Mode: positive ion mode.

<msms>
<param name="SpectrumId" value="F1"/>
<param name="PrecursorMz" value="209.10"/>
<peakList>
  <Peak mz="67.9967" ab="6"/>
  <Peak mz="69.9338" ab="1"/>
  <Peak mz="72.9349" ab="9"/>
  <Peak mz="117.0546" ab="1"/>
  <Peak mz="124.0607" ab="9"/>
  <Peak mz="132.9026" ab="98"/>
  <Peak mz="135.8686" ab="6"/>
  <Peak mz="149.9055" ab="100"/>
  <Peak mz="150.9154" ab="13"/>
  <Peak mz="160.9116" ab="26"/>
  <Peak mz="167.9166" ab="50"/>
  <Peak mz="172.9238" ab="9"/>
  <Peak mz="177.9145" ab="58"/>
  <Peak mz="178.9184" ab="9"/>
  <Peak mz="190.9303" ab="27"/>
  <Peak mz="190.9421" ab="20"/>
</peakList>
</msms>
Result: Reads as inorganic or metal-containing ion. Retention 4.0 min.

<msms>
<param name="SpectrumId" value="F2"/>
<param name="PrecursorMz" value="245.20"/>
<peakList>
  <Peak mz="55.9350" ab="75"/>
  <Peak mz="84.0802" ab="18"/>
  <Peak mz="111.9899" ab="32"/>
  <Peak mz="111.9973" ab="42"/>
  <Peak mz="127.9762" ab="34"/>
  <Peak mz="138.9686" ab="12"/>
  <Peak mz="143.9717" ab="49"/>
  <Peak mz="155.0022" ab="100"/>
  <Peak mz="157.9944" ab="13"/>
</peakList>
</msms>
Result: Reads as inorganic or metal-containing ion. This scan alone may not settle the call. Retention 4.0 min.

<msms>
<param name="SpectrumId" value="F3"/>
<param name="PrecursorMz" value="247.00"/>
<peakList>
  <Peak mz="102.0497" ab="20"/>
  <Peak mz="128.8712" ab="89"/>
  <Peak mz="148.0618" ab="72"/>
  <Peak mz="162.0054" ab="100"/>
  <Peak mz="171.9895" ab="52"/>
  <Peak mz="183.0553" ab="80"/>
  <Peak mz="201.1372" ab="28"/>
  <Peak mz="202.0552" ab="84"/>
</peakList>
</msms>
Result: Reads as inorganic or metal-containing ion. This scan alone may not settle the call. Retention 4.0 min.

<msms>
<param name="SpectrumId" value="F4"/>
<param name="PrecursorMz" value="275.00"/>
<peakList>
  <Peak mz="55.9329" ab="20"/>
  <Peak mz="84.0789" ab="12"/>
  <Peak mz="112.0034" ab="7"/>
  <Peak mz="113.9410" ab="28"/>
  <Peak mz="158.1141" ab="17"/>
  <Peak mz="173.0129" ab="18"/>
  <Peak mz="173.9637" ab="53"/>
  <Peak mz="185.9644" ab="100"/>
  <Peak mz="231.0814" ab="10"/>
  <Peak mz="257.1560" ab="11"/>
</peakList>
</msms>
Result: Reads as inorganic or metal-containing ion. This scan alone may not settle the call. Retention 4.0 min.

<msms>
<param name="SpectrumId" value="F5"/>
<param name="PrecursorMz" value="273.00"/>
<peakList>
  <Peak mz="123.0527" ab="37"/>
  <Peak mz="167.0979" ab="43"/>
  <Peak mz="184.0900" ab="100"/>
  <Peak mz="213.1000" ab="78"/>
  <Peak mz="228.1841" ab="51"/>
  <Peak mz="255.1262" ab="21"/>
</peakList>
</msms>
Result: Reads as inorganic or metal-containing ion. This scan alone may not settle the call. Retention 4.0 min.

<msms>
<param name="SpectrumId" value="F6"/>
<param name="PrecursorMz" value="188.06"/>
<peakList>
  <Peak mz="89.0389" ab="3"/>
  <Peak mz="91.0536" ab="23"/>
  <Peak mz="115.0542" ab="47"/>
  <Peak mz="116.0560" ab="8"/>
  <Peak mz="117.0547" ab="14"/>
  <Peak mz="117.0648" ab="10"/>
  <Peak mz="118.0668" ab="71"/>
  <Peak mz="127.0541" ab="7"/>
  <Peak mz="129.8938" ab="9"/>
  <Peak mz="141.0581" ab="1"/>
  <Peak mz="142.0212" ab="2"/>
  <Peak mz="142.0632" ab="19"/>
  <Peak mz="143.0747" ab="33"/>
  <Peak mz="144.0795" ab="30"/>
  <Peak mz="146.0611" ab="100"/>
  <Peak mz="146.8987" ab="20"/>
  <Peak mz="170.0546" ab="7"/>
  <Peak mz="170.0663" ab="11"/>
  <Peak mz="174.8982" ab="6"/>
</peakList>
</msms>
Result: Reads as inorganic or metal-containing ion. This scan alone may not settle the call. Retention 4.0 min.

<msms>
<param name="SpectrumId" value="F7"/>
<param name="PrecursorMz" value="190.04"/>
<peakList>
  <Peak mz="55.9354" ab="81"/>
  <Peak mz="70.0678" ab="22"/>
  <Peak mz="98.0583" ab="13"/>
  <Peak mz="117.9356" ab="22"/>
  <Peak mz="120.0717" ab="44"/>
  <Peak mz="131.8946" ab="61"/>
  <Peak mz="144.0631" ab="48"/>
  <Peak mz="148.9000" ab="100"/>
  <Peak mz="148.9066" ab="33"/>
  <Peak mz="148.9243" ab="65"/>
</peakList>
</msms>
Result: Reads as inorganic or metal-containing ion. This scan alone may not settle the call. Retention 4.0 min.

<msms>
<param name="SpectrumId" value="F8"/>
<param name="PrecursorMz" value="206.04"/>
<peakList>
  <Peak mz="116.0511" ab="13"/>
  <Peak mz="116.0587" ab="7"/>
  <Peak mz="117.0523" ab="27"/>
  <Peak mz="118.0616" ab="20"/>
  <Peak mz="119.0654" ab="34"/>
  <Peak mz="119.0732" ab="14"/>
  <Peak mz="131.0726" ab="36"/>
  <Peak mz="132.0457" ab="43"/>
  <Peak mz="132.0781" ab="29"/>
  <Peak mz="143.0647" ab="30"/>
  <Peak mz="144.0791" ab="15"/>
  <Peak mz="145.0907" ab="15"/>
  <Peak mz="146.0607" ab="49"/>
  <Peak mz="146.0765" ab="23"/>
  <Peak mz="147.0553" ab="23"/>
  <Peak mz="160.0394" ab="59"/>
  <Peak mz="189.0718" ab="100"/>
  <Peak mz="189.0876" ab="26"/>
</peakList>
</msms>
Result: Reads as siloxane background ion. This scan alone may not settle the call. Retention 4.0 min.

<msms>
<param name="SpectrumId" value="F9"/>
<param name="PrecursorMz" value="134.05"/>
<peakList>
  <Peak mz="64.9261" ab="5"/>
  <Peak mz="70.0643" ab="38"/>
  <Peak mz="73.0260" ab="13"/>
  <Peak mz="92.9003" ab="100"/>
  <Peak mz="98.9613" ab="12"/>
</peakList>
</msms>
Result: Reads as inorganic or metal-containing ion. This scan alone may not settle the call. Retention 4.0 min.

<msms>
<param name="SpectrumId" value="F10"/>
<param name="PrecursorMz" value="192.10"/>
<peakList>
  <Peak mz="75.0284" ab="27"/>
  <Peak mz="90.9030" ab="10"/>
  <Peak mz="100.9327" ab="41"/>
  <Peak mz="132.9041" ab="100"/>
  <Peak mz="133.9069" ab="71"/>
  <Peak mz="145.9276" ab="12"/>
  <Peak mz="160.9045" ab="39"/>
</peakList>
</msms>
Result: Reads as inorganic or metal-containing ion. This scan alone may not settle the call. Retention 4.0 min.

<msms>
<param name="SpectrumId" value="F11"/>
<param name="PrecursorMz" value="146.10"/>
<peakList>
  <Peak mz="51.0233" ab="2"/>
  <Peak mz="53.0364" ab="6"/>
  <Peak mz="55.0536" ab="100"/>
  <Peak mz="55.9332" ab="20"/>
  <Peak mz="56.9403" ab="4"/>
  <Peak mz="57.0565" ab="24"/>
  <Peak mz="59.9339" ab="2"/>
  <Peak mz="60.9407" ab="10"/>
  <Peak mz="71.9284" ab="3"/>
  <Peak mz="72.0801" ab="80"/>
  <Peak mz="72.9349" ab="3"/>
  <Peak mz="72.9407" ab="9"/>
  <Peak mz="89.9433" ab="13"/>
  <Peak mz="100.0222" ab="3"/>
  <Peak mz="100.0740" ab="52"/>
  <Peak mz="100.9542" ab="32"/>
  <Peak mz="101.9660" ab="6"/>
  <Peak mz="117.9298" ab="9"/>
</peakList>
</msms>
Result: Reads as inorganic or metal-containing ion. This scan alone may not settle the call. The spectrum may be mixed. Retention 4.0 min.

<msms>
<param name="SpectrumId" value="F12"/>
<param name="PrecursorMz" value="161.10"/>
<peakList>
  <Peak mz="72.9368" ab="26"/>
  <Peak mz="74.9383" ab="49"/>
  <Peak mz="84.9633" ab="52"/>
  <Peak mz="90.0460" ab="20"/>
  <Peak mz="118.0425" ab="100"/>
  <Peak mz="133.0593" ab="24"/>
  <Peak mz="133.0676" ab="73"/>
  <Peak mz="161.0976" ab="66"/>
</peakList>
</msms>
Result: Reads as inorganic or metal-containing ion. This scan alone may not settle the call. Retention 4.0 min.

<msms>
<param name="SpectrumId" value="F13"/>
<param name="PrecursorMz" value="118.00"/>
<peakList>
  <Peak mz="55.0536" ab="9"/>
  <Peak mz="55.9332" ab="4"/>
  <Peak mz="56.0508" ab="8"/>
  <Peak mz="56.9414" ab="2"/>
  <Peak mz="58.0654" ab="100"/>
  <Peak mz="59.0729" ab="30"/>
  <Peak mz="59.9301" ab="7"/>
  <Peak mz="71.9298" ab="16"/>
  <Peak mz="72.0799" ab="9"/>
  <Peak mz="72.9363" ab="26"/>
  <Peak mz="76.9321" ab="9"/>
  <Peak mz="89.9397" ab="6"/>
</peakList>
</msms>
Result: Reads as inorganic or metal-containing ion. This scan alone may not settle the call. Retention 4.0 min.

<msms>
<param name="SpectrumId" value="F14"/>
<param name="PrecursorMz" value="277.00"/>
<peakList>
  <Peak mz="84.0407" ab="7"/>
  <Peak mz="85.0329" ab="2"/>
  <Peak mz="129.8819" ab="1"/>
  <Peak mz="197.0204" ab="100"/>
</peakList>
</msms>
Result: Reads as inorganic or metal-containing ion. This scan alone may not settle the call. The spectrum may be mixed. Retention 4.0 min.

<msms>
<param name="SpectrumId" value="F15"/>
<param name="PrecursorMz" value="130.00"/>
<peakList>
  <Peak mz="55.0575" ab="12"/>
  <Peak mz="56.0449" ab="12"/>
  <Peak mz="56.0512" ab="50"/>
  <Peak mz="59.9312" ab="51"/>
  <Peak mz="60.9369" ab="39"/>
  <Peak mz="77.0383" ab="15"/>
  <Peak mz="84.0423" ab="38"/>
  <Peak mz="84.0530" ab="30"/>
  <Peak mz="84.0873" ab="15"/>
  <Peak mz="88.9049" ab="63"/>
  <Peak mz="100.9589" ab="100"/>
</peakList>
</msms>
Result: Reads as inorganic or metal-containing ion. This scan alone may not settle the call. Retention 4.0 min.

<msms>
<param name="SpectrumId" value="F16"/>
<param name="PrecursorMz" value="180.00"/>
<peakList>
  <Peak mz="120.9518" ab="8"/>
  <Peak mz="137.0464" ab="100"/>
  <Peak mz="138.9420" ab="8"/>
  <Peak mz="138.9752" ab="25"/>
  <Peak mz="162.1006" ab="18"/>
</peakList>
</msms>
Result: Reads as inorganic or metal-containing ion. This scan alone may not settle the call. Retention 4.0 min.

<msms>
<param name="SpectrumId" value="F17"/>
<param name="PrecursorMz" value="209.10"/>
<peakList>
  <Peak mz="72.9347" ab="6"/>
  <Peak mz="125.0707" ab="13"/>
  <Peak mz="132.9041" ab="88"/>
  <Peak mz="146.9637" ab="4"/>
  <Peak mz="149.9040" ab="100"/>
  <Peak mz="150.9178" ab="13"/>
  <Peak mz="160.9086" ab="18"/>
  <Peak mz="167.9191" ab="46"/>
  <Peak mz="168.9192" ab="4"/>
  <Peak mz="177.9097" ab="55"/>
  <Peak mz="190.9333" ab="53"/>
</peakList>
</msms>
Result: Reads as inorganic or metal-containing ion. Retention 4.0 min.

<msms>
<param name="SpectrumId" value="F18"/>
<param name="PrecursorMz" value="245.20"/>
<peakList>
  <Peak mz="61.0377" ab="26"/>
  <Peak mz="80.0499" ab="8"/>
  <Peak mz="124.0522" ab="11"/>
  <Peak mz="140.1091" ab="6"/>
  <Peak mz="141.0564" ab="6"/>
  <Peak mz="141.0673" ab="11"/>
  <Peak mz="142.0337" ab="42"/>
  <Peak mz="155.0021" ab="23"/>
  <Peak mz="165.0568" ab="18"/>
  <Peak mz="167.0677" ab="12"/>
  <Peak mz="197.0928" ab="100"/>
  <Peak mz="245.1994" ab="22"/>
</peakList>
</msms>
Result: Reads as inorganic or metal-containing ion. This scan alone may not settle the call. Retention 4.0 min.

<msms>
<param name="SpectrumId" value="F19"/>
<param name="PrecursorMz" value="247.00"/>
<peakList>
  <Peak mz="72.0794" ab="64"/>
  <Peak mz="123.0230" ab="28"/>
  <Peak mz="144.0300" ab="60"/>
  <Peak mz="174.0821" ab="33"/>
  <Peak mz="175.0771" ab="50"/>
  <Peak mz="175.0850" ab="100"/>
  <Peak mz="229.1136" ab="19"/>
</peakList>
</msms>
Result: Reads as inorganic or metal-containing ion. This scan alone may not settle the call. Retention 4.0 min.

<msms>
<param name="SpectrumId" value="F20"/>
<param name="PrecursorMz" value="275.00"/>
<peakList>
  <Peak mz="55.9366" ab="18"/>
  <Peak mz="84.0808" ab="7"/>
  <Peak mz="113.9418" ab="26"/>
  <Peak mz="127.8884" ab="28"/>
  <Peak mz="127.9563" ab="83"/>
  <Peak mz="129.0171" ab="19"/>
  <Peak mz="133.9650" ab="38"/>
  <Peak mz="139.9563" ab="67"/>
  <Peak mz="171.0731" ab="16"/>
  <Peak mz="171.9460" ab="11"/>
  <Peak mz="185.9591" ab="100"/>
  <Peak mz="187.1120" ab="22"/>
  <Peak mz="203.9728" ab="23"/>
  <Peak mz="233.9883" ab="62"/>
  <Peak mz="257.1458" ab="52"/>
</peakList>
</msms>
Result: Reads as inorganic or metal-containing ion. This scan alone may not settle the call. Retention 4.0 min.

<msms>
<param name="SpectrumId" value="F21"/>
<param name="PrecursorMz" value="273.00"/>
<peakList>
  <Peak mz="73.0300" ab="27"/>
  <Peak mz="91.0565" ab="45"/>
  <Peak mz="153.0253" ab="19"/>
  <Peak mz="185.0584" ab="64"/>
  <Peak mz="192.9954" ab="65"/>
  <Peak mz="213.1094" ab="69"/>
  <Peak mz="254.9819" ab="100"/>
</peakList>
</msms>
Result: Reads as inorganic or metal-containing ion. This scan alone may not settle the call. Retention 4.0 min.

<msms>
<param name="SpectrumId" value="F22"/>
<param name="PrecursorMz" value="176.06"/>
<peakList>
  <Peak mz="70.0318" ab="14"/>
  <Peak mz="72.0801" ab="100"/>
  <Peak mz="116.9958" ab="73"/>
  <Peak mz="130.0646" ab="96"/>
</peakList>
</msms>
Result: Reads as inorganic or metal-containing ion. This scan alone may not settle the call. Retention 4.0 min.

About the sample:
Species: Mus musculus
Acquired on: ABI Sciex 5600 TripleTOF
Preparation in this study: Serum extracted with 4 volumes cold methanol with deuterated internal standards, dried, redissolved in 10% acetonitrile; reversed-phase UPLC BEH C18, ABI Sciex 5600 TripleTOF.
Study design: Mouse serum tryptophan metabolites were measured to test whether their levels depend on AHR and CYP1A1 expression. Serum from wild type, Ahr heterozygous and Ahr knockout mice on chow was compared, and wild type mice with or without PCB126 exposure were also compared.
Treatment: none (chow diet)
Material: serum
Genotype: Ahr heterozygous (Ahr+/-)
Sample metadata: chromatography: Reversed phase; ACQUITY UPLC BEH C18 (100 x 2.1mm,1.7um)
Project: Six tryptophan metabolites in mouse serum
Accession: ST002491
